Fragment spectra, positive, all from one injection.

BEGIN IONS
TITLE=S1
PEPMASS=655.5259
106.048 188
145.061 188 C5H9N2O3+
163.068 89
197.079 90
233.226 118 C17H29+
251.238 229
280.265 319
308.258 999 C19H34NO2+
309.262 203
326.267 193 C19H36NO3+
330.263 206 C18H36NO4+
395.291 247 C22H39N2O4+
413.299 370 C22H41N2O5+
550.482 264 C34H64NO4+ (C3H7NO3 lost)
551.486 96
637.515 660 C37H69N2O6+ (H2O lost)
638.518 181
655.526 913 precursor
END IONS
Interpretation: Ion C37H71N2O7+, likely [M+H]+ of C37H70N2O7; structure open. Class: Carboxylic acids and derivatives. RT 13.2 min.
Structure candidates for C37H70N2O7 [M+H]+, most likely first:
CC(C)CCCCCCCCCCCC(=O)OC(CCCCCCCCCCCC(C)C)CC(=O)NCC(=O)NC(CO)C(=O)O (0.30)
NAGlySer 15:0/17:0, CCCCCCCCCCCCCCC(=O)OC(CCCCCCCC)CCCCCCCC(=O)NCC(=O)NC(CO)C(=O)O (0.05)
something else (0.65)

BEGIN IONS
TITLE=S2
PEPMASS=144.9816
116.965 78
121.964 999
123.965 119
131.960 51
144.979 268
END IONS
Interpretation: Reads as inorganic or metal-containing ion. RT 13.3 min.

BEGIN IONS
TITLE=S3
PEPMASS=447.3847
83.085 61 C6H11+
99.115 122
135.081 268 C9H11O+
139.075 113 C8H11O2+
163.076 320
164.079 66
165.090 867 C10H13O2+
166.094 108
173.128 56
177.090 64 C11H13O2+
181.083 106
191.107 52 C12H15O2+
289.287 66 C21H37+ (C8H14O3 lost)
429.372 411 C29H49O2+ (H2O lost)
430.385 71
445.239 111
445.364 136
447.383 999 precursor
END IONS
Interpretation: Ion C29H51O3+, likely [M+H]+ of C29H50O3; structure open. Class: Prenol lipids. RT 13.3 min.
Structure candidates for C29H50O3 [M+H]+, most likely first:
Tocopherylquinone, CC1=C(C)C(=O)C(CCC(C)(O)CCCC(C)CCCC(C)CCCC(C)C)=C(C)C1=O (0.50)
CC1=C(C)C(=O)C2(CCC(C)CCCC(C)CCCC(C)CCCC(C)C)OC2(C)C1=O (0.06)
CC1=C(C)C2=C(CCC(C)(CCCC(C)CCCC(C)CCCC(C)C)O2)C(C)(O)C1=O (0.06)
Cc1c(O)c(C)c2c(c1CO)OC(C)(CCCC(C)CCCC(C)CCCC(C)C)CC2 (0.05)
CC1=C(C)C(C)(O)C(=O)C2=C1OC(C)(CCCC(C)CCCC(C)CCCC(C)C)CC2 (0.04)
something else (0.29)

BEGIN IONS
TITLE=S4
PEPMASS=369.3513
81.069 62 C6H9+
95.083 46
109.101 65 C8H13+
119.085 32 C9H11+
123.117 70 C9H15+
135.115 50 C10H15+
147.117 185 C11H15+
149.133 103 C11H17+
161.132 186 C12H17+
175.146 78
203.181 33
215.176 43
219.211 39
243.210 41 C18H27+ (C9H18 lost)
245.224 32
257.223 32
259.242 49 C19H31+ (C8H14 lost)
369.351 999 precursor
END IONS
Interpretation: The ion is C27H45+. Class: Steroids and steroid derivatives. A better scan would help confirm this. RT 13.3 min.

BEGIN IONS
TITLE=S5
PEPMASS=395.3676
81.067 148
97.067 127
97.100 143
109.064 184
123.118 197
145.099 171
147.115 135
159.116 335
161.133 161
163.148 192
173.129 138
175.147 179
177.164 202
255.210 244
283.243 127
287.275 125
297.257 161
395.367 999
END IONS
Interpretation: Ion formula probably C29H47+. RT 13.3 min.

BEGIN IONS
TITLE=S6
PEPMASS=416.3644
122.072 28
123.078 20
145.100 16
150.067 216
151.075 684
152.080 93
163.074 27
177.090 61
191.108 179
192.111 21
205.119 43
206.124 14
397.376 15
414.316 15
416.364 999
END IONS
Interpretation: Formula candidates: C24H51NO2P+ 0.19. RT 13.2 min.

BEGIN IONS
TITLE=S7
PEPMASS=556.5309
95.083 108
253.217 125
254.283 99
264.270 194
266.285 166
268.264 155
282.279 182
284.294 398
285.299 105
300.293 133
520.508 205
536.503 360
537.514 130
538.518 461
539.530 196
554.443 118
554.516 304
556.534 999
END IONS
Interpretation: Precursor loses H2O to 538.518, 2 H2O to 520.508. Formula candidates: C34H70NO4+ 0.63. If right, neutral C34H69NO4, [M+H]+. If C34H70NO4+: fragments: 538.518 C34H68NO3+, 520.508 C34H66NO2+, 284.294 C18H38NO+, 282.279 C18H36NO+, 254.283 C17H36N+. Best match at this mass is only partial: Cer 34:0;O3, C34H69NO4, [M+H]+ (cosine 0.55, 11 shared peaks). RT 13.3 min.

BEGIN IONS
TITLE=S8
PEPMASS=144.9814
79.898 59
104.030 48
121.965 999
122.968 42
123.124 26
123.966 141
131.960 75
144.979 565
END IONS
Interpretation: Reads as inorganic or metal-containing ion. RT 13.1 min.

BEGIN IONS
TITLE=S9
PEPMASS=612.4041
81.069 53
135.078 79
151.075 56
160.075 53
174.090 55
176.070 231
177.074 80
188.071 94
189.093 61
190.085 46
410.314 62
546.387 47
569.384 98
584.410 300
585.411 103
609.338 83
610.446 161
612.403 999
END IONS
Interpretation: Precursor loses CO to 584.410. RT 13.1 min.

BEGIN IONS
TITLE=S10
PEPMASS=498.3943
124.039 35
159.101 35
172.073 33
173.087 58
188.108 401
189.121 64
190.088 84
192.095 30
202.126 30
216.137 999 C14H18NO+
217.140 153
218.117 228 C13H16NO2+
219.121 44
220.126 39
234.149 799 C14H20NO2+
235.152 112
480.393 27
498.392 954 precursor
END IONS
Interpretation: Ion formula probably C32H52NO3+. RT 13.1 min.

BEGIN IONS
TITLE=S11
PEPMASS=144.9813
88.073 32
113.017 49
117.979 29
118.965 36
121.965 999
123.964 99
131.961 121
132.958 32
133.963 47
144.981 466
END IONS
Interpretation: Reads as inorganic or metal-containing ion. RT 13.2 min.

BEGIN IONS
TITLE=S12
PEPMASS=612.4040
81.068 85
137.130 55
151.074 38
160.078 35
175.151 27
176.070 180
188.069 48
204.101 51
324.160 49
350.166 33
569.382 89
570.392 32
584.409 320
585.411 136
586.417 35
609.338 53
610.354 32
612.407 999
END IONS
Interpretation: Precursor loses CO to 584.409. RT 13.2 min.

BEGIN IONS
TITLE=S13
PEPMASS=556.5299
97.101 11
237.221 12
254.249 37
254.284 26 C17H36N+
266.284 84 C18H36N+
267.287 25
270.280 13
272.257 11
284.294 173 C18H38NO+
285.298 29
302.305 33 C18H40NO2+
326.304 20 C20H40NO2+
520.508 75 C34H66NO2+ (2 H2O lost)
521.512 34
538.519 337 C34H68NO3+ (H2O lost)
539.523 133
540.524 20
556.530 999 precursor
END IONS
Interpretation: Probably Cer 34:0;O3, C34H69NO4, as [M+H]+. RT 13.2 min.

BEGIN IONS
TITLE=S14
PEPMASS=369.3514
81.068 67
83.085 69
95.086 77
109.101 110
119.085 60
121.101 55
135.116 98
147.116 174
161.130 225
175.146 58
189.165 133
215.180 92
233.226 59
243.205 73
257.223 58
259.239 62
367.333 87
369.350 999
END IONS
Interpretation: The ion is C27H45+. RT 13.3 min.

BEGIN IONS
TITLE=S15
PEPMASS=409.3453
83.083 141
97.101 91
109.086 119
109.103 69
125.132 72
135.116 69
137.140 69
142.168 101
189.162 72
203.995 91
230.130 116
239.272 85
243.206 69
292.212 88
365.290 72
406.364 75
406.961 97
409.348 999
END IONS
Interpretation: Low-mass fragments fit 135.116 C10H15+, 125.132 C9H17+, 97.101 C7H13+. RT 13.2 min.

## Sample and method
Organism: Mus musculus
Mass spectrometer: maXis
Health: autism spectrum disorder model
Title: CalTech murine model autism study 1st set
